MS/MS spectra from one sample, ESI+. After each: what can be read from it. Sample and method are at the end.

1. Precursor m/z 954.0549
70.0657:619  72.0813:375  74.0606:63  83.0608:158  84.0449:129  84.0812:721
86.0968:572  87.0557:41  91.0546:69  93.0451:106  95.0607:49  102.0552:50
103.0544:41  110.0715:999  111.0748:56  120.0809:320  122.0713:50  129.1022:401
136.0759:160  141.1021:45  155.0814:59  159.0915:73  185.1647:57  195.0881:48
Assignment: Low-mass fragments fit 159.0915 C10H11N2+, 120.0809 C8H10N+, 93.0451 C5H5N2+, 91.0546 C7H7+, 86.0968 C5H12N+, 84.0812 C5H10N+, 84.0449 C4H6NO+, 83.0608 C4H7N2+, 74.0606 C3H8NO+, 72.0813 C4H10N+, 70.0657 C4H8N+. No confident formula. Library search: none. tR 2.5 min.

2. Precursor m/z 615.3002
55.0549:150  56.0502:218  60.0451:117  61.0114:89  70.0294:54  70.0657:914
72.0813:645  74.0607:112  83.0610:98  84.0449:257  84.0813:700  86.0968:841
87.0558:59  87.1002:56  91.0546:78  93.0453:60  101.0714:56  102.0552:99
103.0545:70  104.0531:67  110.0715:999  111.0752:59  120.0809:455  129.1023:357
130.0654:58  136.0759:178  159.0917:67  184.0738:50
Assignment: Low-mass fragments fit 159.0917 C10H11N2+, 130.0654 C9H8N+, 120.0809 C8H10N+, 103.0545 C8H7+, 102.0552 C4H8NO2+, 101.0714 C4H9N2O+, 93.0453 C5H5N2+, 91.0546 C7H7+, 87.0558 C3H7N2O+, 86.0968 C5H12N+, 84.0813 C5H10N+, 84.0449 C4H6NO+, 83.0610 C4H7N2+, 74.0607 C3H8NO+, 72.0813 C4H10N+, 70.0657 C4H8N+, 70.0294 C3H4NO+, 60.0451 C2H6NO+, 56.0502 C3H6N+, 55.0549 C4H7+. No confident formula. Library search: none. tR 2.5 min.

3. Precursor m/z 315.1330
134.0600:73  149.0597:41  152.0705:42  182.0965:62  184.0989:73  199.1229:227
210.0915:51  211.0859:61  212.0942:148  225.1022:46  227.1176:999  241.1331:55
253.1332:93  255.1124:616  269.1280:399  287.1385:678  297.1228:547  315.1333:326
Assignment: [M+H]+ of C17H18N2O4; a weak lead is C=CC1=C(C)C(=O)NC1=Cc1[nH]c(C=O)c(CCC(=O)O)c1C or something close to it. Likely class: Tetrapyrroles and derivatives. tR 2.5 min.
Fragment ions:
  315.1333 = C17H19N2O4+ (precursor)
  297.1228 = C17H17N2O3+ loss of H2O
  287.1385 = C16H19N2O3+ loss of CO
  269.1280 = C16H17N2O2+ loss of CH2O2
  255.1124 = C15H15N2O2+ loss of C2H4O2
  253.1332 = C16H17N2O+ loss of CH2O3
  241.1331 = C15H17N2O+ loss of C2H2O3
  227.1176 = C14H15N2O+ loss of C3H4O3
  225.1022 = C14H13N2O+ loss of C3H6O3
  212.0942 = C13H12N2O+•
  211.0859 = C13H11N2O+
  210.0915 = C14H12NO+
  199.1229 = C13H15N2+
  182.0965 = C13H12N+
  152.0705 = C8H10NO2+
  149.0597 = C9H9O2+
  134.0600 = C8H8NO+
Structure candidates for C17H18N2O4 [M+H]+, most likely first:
  C=CC1=C(C)C(=O)NC1=Cc1[nH]c(C=O)c(CCC(=O)O)c1C 41%
  C=CC1=C(C)C(=Cc2[nH]c(C=O)c(CCC(=O)O)c2C)NC1=O 23%
  not listed 36%

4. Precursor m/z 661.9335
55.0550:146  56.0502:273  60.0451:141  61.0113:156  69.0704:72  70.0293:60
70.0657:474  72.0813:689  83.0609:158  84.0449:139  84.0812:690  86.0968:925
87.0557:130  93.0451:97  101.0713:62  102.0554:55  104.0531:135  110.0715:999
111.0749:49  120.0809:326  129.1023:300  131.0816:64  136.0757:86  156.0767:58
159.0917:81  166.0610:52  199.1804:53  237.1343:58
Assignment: Low-mass fragments fit 159.0917 C10H11N2+, 156.0767 C6H10N3O2+, 131.0816 C5H11N2O2+, 120.0809 C8H10N+, 102.0554 C4H8NO2+, 101.0713 C4H9N2O+, 93.0451 C5H5N2+, 87.0557 C3H7N2O+, 86.0968 C5H12N+, 84.0812 C5H10N+, 84.0449 C4H6NO+, 83.0609 C4H7N2+, 72.0813 C4H10N+, 70.0657 C4H8N+, 70.0293 C3H4NO+, 69.0704 C5H9+, 60.0451 C2H6NO+, 56.0502 C3H6N+, 55.0550 C4H7+. No confident formula. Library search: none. tR 2.5 min.

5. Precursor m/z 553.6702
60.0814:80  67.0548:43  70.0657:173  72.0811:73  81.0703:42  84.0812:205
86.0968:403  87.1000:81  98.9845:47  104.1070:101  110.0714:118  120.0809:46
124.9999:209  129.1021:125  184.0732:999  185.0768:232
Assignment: Low-mass fragments fit 104.1070 C5H14NO+, 86.0968 C5H12N+, 84.0812 C5H10N+, 72.0811 C4H10N+, 70.0657 C4H8N+, 60.0814 C3H10N+. No confident formula. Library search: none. tR 2.5 min.

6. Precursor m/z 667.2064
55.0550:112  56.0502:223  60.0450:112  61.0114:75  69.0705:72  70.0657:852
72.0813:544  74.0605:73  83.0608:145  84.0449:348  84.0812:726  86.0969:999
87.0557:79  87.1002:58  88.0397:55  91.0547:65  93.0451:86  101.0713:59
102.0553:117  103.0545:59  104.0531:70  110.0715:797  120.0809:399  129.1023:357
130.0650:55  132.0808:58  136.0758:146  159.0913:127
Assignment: Low-mass fragments fit 159.0913 C10H11N2+, 132.0808 C9H10N+, 130.0650 C9H8N+, 120.0809 C8H10N+, 103.0545 C8H7+, 102.0553 C4H8NO2+, 101.0713 C4H9N2O+, 93.0451 C5H5N2+, 91.0547 C7H7+, 88.0397 C3H6NO2+, 87.0557 C3H7N2O+, 86.0969 C5H12N+, 84.0812 C5H10N+, 84.0449 C4H6NO+, 83.0608 C4H7N2+, 74.0605 C3H8NO+, 72.0813 C4H10N+, 70.0657 C4H8N+, 69.0705 C5H9+, 60.0450 C2H6NO+, 56.0502 C3H6N+, 55.0550 C4H7+. No confident formula. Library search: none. tR 2.5 min.

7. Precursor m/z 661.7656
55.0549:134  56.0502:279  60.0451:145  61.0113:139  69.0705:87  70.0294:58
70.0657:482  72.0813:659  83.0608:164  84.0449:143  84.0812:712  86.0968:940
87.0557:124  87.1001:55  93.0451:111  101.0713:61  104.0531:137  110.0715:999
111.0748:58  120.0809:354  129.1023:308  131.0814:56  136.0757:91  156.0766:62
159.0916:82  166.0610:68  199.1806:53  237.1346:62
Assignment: Low-mass fragments fit 159.0916 C10H11N2+, 156.0766 C6H10N3O2+, 131.0814 C5H11N2O2+, 120.0809 C8H10N+, 101.0713 C4H9N2O+, 93.0451 C5H5N2+, 87.0557 C3H7N2O+, 86.0968 C5H12N+, 84.0812 C5H10N+, 84.0449 C4H6NO+, 83.0608 C4H7N2+, 72.0813 C4H10N+, 70.0657 C4H8N+, 70.0294 C3H4NO+, 69.0705 C5H9+, 60.0451 C2H6NO+, 56.0502 C3H6N+, 55.0549 C4H7+. No confident formula. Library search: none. tR 2.5 min.

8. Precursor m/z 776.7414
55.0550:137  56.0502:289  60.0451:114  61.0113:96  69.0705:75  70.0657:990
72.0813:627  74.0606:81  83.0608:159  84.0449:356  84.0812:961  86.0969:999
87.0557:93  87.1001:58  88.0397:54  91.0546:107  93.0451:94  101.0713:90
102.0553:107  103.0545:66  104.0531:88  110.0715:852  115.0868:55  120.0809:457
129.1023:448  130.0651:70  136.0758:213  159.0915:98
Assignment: Low-mass fragments fit 159.0915 C10H11N2+, 130.0651 C9H8N+, 120.0809 C8H10N+, 115.0868 C5H11N2O+, 103.0545 C8H7+, 102.0553 C4H8NO2+, 101.0713 C4H9N2O+, 93.0451 C5H5N2+, 91.0546 C7H7+, 88.0397 C3H6NO2+, 87.0557 C3H7N2O+, 86.0969 C5H12N+, 84.0812 C5H10N+, 84.0449 C4H6NO+, 83.0608 C4H7N2+, 74.0606 C3H8NO+, 72.0813 C4H10N+, 70.0657 C4H8N+, 69.0705 C5H9+, 60.0451 C2H6NO+, 56.0502 C3H6N+, 55.0550 C4H7+. No confident formula. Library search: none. tR 2.5 min.

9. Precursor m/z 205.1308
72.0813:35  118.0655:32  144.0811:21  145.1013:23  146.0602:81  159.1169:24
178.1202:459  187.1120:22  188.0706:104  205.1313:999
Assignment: Tentative composition C10H18N2NaO+. tR 2.5 min.
Fragment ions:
  205.1313 = C10H18N2NaO+ (precursor)
  178.1202 = C9H17NNaO+ loss of HCN
  118.0655 = C8H8N+ loss of C2H10NNaO
  72.0813 = C4H10N+

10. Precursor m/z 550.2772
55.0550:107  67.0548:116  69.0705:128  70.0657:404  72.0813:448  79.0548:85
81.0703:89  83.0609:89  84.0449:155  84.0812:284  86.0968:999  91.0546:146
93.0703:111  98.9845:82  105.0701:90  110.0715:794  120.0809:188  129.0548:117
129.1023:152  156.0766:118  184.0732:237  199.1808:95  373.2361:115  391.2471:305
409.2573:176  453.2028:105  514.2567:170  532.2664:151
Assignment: Mass differences fit 2 H2O to 514.2567. Low-mass fragments fit 156.0766 C6H10N3O2+, 120.0809 C8H10N+, 105.0701 C8H9+, 93.0703 C7H9+, 91.0546 C7H7+, 86.0968 C5H12N+, 84.0812 C5H10N+, 84.0449 C4H6NO+, 83.0609 C4H7N2+, 81.0703 C6H9+, 79.0548 C6H7+, 72.0813 C4H10N+, 70.0657 C4H8N+, 69.0705 C5H9+, 67.0548 C5H7+, 55.0550 C4H7+. No confident formula. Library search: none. tR 2.5 min.

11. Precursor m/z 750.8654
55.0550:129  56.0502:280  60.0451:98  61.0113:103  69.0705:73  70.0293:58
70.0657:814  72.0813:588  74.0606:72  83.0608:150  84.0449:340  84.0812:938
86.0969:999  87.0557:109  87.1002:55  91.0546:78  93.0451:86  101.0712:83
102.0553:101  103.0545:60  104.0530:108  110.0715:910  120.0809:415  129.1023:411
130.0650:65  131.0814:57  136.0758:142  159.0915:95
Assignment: Low-mass fragments fit 159.0915 C10H11N2+, 131.0814 C5H11N2O2+, 130.0650 C9H8N+, 120.0809 C8H10N+, 103.0545 C8H7+, 102.0553 C4H8NO2+, 101.0712 C4H9N2O+, 93.0451 C5H5N2+, 91.0546 C7H7+, 87.0557 C3H7N2O+, 86.0969 C5H12N+, 84.0812 C5H10N+, 84.0449 C4H6NO+, 83.0608 C4H7N2+, 74.0606 C3H8NO+, 72.0813 C4H10N+, 70.0657 C4H8N+, 70.0293 C3H4NO+, 69.0705 C5H9+, 60.0451 C2H6NO+, 56.0502 C3H6N+, 55.0550 C4H7+. No confident formula. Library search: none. tR 2.5 min.

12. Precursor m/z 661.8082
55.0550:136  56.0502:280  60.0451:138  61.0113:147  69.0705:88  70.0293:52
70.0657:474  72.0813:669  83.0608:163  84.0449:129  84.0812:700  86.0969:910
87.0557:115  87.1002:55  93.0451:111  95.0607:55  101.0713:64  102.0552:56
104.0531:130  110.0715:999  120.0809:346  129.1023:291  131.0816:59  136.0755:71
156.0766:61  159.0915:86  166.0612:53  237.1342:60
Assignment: Low-mass fragments fit 159.0915 C10H11N2+, 156.0766 C6H10N3O2+, 131.0816 C5H11N2O2+, 120.0809 C8H10N+, 102.0552 C4H8NO2+, 101.0713 C4H9N2O+, 95.0607 C5H7N2+, 93.0451 C5H5N2+, 87.0557 C3H7N2O+, 86.0969 C5H12N+, 84.0812 C5H10N+, 84.0449 C4H6NO+, 83.0608 C4H7N2+, 72.0813 C4H10N+, 70.0657 C4H8N+, 70.0293 C3H4NO+, 69.0705 C5H9+, 60.0451 C2H6NO+, 56.0502 C3H6N+, 55.0550 C4H7+. No confident formula. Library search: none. tR 2.5 min.

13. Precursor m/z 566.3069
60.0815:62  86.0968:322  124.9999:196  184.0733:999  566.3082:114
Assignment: Tentative composition C24H50NNaO10P+. This ion alone may not settle the call. tR 2.5 min.
Fragment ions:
  566.3082 = C24H50NNaO10P+ (precursor)
  86.0968 = C5H12N+
  60.0815 = C3H10N+

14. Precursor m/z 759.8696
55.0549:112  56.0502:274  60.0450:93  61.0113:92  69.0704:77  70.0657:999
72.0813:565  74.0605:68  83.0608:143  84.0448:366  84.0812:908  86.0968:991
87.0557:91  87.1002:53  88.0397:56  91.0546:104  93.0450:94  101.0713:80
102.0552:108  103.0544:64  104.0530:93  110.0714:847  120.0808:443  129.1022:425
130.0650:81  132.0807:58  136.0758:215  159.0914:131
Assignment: Low-mass fragments fit 159.0914 C10H11N2+, 132.0807 C9H10N+, 130.0650 C9H8N+, 120.0808 C8H10N+, 110.0714 C5H8N3+, 103.0544 C8H7+, 102.0552 C4H8NO2+, 101.0713 C4H9N2O+, 93.0450 C5H5N2+, 91.0546 C7H7+, 88.0397 C3H6NO2+, 87.0557 C3H7N2O+, 86.0968 C5H12N+, 84.0812 C5H10N+, 84.0448 C4H6NO+, 83.0608 C4H7N2+, 74.0605 C3H8NO+, 72.0813 C4H10N+, 70.0657 C4H8N+, 69.0704 C5H9+, 60.0450 C2H6NO+, 56.0502 C3H6N+, 55.0549 C4H7+. No confident formula. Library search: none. tR 2.5 min.

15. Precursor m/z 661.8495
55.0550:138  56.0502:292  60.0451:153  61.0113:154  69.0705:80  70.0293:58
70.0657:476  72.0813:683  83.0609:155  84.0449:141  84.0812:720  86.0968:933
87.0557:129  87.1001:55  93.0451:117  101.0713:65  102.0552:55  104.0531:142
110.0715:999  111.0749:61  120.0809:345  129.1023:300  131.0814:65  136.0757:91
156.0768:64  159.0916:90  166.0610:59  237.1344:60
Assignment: Low-mass fragments fit 159.0916 C10H11N2+, 156.0768 C6H10N3O2+, 131.0814 C5H11N2O2+, 120.0809 C8H10N+, 102.0552 C4H8NO2+, 101.0713 C4H9N2O+, 93.0451 C5H5N2+, 87.0557 C3H7N2O+, 86.0968 C5H12N+, 84.0812 C5H10N+, 84.0449 C4H6NO+, 83.0609 C4H7N2+, 72.0813 C4H10N+, 70.0657 C4H8N+, 70.0293 C3H4NO+, 69.0705 C5H9+, 60.0451 C2H6NO+, 56.0502 C3H6N+, 55.0550 C4H7+. No confident formula. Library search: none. tR 2.5 min.

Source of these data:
Source: Golden Syrian hamster
Instrument: Q Exactive Plus
Study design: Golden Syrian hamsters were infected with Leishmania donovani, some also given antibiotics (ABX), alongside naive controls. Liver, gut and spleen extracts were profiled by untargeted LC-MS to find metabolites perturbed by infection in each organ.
Sample: method: C8 column, positive mode, Q Exactive Plus; health: uninfected; material: spleen; treatment: no antibiotics
Title: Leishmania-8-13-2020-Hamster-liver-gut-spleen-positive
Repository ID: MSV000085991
